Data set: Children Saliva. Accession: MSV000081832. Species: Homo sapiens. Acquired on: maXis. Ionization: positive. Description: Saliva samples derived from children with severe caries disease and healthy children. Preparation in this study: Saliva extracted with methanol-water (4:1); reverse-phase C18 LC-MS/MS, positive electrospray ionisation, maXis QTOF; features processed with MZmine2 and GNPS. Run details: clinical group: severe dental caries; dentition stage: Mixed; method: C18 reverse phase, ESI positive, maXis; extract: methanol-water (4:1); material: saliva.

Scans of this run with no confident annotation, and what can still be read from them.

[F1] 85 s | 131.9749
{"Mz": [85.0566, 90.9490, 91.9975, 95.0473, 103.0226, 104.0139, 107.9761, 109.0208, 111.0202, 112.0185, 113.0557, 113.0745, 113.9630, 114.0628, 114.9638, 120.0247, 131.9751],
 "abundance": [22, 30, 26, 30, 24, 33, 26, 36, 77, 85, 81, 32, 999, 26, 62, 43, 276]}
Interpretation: Reads as inorganic or metal-containing ion. Estimated probability 0.80.

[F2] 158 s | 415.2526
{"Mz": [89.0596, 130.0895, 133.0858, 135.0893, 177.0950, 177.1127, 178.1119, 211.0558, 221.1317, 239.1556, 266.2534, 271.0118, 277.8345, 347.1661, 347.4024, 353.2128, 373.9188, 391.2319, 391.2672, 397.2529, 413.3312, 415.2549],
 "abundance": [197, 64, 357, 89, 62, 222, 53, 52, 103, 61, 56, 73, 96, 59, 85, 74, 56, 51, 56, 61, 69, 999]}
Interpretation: [M+H]+ of C18H38O10, probably Nonaethylene glycol, OCCOCCOCCOCCOCCOCCOCCOCCOCCO.

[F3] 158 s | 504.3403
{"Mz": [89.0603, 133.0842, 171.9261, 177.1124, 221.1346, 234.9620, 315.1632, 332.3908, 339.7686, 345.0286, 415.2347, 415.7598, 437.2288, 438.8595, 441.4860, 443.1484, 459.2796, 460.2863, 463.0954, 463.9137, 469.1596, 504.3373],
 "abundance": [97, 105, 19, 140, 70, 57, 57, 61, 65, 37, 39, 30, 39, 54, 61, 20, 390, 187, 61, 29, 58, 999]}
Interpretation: Mass differences fit C2H7N to 459.2796. Fragments with one fitting formula: 89.0603 C4H9O2+. Possible markers: 89.0603 (polyethylene glycol unit). No formula scored well. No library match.

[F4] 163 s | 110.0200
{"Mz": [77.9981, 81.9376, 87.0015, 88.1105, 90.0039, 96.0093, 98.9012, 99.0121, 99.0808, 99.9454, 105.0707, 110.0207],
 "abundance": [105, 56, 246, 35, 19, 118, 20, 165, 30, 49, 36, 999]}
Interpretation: No formula scored well. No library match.

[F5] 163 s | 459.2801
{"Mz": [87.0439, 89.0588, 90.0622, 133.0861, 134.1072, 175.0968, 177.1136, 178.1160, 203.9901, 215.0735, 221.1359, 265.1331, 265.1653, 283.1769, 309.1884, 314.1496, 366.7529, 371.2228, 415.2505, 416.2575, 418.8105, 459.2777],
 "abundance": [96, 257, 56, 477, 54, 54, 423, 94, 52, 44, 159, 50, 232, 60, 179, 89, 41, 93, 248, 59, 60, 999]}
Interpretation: Ion formula probably C20H43O11+. A better scan would help confirm this.

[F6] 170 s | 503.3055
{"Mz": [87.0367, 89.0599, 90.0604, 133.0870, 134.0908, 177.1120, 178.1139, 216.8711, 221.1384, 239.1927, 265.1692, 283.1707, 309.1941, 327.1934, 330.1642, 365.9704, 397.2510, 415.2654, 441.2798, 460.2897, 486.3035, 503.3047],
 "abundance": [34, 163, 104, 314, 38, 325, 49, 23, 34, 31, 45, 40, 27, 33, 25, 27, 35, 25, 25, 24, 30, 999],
 "label": ["", "C4H9O2+", "", "C6H13O3+", "", "C8H17O4+", "", "", "C10H21O5+", "", "", "", "", "", "", "", "", "", "", "", "", "C22H47O12+ precursor"]}
Interpretation: [M+H]+ of C22H46O12, probably undecaethylene glycol, OCCOCCOCCOCCOCCOCCOCCOCCOCCOCCOCCO. Estimated probability 0.83.
Candidates for C22H46O12 [M+H]+, with the chance of each: undecaethylene glycol, OCCOCCOCCOCCOCCOCCOCCOCCOCCOCCOCCO 0.83; something else 0.17

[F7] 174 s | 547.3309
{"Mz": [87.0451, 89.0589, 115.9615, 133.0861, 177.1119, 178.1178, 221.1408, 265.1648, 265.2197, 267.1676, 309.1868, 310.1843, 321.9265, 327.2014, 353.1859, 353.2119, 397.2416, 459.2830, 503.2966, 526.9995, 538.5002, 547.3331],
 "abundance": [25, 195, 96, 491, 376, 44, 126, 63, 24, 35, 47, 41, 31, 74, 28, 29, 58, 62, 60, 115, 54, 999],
 "label": ["C4H7O2+", "C4H9O2+", "", "C6H13O3+", "C8H17O4+", "", "", "C12H25O6+", "", "", "", "", "", "C14H31O8+", "", "", "C18H37O9+ (loss of C6H14O4)", "", "", "", "", "C24H51O13+ precursor"]}
Interpretation: [M+H]+ of C24H50O13; probably dodecaethylene glycol, OCCOCCOCCOCCOCCOCCOCCOCCOCCOCCOCCOCCO or a near isomer. A better scan would help confirm this. Estimated probability 0.70.
Candidates for C24H50O13 [M+H]+, with the chance of each: dodecaethylene glycol, OCCOCCOCCOCCOCCOCCOCCOCCOCCOCCOCCOCCO 0.33; OCCOCCOCCOCCOCCOCCCCOCCOCCOCCOCCOCCOO 0.09; something else 0.58

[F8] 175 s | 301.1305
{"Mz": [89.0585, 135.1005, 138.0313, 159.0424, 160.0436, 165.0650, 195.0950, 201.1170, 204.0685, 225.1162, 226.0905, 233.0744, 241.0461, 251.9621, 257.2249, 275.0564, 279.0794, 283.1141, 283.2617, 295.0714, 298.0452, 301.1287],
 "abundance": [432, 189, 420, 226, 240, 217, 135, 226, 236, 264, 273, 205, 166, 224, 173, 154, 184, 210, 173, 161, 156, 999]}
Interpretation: Fragments with one fitting formula: 135.1005 C6H15O3+, 89.0585 C4H9O2+. Possible markers: 89.0585 (polyethylene glycol unit). No formula scored well. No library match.

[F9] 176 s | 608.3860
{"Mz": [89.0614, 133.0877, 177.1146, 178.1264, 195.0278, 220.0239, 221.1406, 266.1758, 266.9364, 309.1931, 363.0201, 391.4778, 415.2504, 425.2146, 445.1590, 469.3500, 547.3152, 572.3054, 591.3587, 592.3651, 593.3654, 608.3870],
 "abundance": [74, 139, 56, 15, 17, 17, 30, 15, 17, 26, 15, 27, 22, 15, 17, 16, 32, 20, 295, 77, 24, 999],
 "label": ["", "", "C11H15NO+•", "", "C9H7O5+", "C10H6NO5+", "C13H19NO2+•", "C15H24NO3+", "", "", "", "", "", "", "", "", "", "", "C26H55O14+ (loss of NH3)", "", "", "C26H58NO14+ precursor"]}
Interpretation: Ion formula probably C26H58NO14+. Estimated probability 0.90.

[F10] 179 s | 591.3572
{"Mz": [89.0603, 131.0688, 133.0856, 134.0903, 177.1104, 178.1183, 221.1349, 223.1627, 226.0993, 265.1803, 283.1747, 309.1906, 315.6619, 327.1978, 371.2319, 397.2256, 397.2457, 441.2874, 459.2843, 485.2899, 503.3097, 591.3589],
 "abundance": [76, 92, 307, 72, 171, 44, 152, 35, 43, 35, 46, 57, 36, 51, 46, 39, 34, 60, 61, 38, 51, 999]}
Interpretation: Ion formula probably C26H55O14+. A better scan would help confirm this.

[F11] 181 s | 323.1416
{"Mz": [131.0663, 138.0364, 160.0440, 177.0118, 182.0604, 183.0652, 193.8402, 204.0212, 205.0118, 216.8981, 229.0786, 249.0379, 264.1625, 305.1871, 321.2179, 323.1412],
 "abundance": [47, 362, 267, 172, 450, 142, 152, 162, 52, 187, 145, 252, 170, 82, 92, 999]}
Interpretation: Ion formula probably C11H20N6NaO4+. Another ion of the same compound would help confirm this.

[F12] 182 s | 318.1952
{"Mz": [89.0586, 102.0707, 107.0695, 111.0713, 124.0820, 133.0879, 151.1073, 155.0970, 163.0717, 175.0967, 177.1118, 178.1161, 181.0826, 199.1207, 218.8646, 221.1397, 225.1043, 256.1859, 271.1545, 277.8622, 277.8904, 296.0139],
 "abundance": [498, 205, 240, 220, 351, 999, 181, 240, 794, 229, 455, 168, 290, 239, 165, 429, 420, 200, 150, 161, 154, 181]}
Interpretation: Fragments with one fitting formula: 107.0695 C4H11O3+, 89.0586 C4H9O2+. Possible markers: 89.0586 (polyethylene glycol unit). No formula scored well. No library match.

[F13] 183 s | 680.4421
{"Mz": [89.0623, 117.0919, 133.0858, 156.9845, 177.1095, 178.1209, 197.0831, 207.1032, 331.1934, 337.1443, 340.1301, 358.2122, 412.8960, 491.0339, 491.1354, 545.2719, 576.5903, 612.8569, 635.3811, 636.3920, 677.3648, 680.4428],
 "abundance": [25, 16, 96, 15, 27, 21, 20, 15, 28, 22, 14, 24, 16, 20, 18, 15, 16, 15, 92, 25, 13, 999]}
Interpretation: Mass differences fit C2H7N to 635.3811. Fragments with one fitting formula: 117.0919 C6H13O2+. No formula scored well. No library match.

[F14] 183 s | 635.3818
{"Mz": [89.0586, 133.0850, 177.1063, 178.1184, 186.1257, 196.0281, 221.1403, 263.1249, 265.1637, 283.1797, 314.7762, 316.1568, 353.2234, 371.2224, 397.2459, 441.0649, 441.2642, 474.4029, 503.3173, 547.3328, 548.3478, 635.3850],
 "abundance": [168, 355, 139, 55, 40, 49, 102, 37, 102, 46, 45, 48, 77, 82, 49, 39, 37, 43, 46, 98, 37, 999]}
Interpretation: Ion formula probably C28H59O15+. A better scan would help confirm this.

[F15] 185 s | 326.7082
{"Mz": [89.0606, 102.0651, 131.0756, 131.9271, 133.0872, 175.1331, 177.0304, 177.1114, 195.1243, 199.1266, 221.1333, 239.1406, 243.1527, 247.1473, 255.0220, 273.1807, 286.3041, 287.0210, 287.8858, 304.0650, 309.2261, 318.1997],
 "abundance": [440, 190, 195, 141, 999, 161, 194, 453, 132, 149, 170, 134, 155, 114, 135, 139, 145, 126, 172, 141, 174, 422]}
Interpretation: Fragments with one fitting formula: 102.0651 C3H8N3O+, 89.0606 C4H9O2+. Possible markers: 89.0606 (polyethylene glycol unit). No formula scored well. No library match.

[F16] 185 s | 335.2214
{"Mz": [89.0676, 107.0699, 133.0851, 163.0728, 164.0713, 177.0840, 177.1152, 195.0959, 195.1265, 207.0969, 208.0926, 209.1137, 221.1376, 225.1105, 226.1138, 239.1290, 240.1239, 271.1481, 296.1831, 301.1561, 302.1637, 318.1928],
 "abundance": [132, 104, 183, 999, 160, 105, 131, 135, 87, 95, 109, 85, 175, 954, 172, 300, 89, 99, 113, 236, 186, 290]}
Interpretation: Mass differences fit NH3 to 318.1928. Fragments with one fitting formula: 107.0699 C4H11O3+. No formula scored well. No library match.

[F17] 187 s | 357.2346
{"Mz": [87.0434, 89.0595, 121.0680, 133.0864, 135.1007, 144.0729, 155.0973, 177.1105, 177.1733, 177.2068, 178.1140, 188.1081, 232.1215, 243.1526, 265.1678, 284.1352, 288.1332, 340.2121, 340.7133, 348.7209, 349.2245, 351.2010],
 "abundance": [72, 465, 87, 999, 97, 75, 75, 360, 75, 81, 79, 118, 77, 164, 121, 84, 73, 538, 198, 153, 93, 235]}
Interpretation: Fragments with one fitting formula: 135.1007 C6H15O3+, 133.0864 C6H13O3+, 89.0595 C4H9O2+, 87.0434 C4H7O2+. Possible markers: 133.0864 (polyethylene glycol unit), 89.0595 (polyethylene glycol unit). No formula scored well. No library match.

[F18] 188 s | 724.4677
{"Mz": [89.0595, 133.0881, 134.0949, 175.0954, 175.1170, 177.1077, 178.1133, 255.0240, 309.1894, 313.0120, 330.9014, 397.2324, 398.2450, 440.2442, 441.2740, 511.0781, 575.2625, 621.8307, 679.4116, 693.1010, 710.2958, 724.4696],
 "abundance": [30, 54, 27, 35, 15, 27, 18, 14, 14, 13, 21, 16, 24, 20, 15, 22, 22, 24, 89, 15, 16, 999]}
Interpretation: Mass differences fit C2H7N to 679.4116. Fragments with one fitting formula: 89.0595 C4H9O2+. Possible markers: 89.0595 (polyethylene glycol unit). No formula scored well. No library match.

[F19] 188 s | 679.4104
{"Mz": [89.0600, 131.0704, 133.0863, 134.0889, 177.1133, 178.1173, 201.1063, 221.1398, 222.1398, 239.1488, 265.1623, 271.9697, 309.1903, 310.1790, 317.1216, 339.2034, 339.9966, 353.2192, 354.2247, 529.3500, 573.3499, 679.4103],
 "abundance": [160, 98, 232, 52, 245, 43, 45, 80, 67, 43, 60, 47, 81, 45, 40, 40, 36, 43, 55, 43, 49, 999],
 "label": ["C4H9O2+", "C6H11O3+", "C6H13O3+", "", "C8H17O4+", "", "", "C10H21O5+", "C17H18+•", "C10H23O6+", "", "", "C14H29O7+", "C17H26O5+•", "C14H21O8+", "C15H31O8+", "", "C16H33O8+", "", "", "C26H53O13+ (loss of C4H10O3)", "C30H63O16+ precursor"]}
Interpretation: [M+H]+ of C30H62O16, probably HO-PEG15-OH, OCCOCCOCCOCCOCCOCCOCCOCCOCCOCCOCCOCCOCCOCCOCCO. Estimated probability 0.83.
Candidates for C30H62O16 [M+H]+, with the chance of each: HO-PEG15-OH, OCCOCCOCCOCCOCCOCCOCCOCCOCCOCCOCCOCCOCCOCCOCCO 0.83; something else 0.17

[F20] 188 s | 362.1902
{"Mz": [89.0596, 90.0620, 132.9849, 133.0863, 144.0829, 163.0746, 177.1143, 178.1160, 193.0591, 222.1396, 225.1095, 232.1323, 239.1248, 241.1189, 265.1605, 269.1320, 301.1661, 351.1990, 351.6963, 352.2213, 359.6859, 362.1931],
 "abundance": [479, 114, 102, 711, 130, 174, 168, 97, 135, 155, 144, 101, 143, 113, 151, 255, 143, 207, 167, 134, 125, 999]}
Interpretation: Fragments with one fitting formula: 133.0863 C6H13O3+, 89.0596 C4H9O2+. Possible markers: 133.0863 (polyethylene glycol unit), 89.0596 (polyethylene glycol unit). No formula scored well. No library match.

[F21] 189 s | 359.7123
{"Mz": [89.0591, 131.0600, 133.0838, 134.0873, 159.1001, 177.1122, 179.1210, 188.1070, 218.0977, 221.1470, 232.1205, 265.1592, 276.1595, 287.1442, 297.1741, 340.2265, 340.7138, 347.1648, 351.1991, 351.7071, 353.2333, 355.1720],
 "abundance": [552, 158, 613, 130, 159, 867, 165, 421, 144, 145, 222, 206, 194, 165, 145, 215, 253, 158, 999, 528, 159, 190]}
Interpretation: Fragments with one fitting formula: 131.0600 C8H7N2+, 89.0591 C4H9O2+. Possible markers: 89.0591 (polyethylene glycol unit). No formula scored well. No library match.

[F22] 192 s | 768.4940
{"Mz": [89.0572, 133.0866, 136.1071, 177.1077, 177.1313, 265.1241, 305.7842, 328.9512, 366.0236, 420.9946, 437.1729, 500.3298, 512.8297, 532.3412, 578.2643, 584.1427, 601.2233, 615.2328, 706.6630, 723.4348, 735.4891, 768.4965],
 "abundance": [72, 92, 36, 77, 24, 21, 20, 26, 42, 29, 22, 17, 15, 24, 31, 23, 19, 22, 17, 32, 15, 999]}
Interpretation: Mass differences fit C2H7N to 723.4348. Fragments with one fitting formula: 133.0866 C6H13O3+. Possible markers: 133.0866 (polyethylene glycol unit). No formula scored well. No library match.
